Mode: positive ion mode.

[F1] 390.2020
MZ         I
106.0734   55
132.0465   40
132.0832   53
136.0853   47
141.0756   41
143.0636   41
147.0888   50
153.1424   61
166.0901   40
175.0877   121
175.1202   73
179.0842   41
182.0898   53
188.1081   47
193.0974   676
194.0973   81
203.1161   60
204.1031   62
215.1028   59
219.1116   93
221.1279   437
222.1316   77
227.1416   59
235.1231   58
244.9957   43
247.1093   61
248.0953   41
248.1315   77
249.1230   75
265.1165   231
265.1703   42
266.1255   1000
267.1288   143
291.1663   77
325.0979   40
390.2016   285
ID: Best ion formula, uncertain: C20H28N3O5+. RT = 3.3 min.
Peak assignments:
m/z 179.0842 C14H11+
m/z 193.0974 C10H13N2O2+
m/z 215.1028 C9H15N2O4+
m/z 219.1116 C12H15N2O2+
m/z 221.1279 C12H17N2O2+
m/z 227.1416 C16H19O+
m/z 249.1230 C13H17N2O3+
m/z 266.1255 C13H18N2O4+•
m/z 390.2016 C20H28N3O5+ (precursor)

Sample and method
Organism: Mus musculus
MS platform: impact
Extract: methanol-water (1:1)
Method: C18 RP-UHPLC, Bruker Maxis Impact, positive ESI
Material: caecum tissue
Health: healthy
Title: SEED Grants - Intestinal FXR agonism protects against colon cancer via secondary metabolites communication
Tags: SEED Grants, Mouse, GNPS, Metabolomics
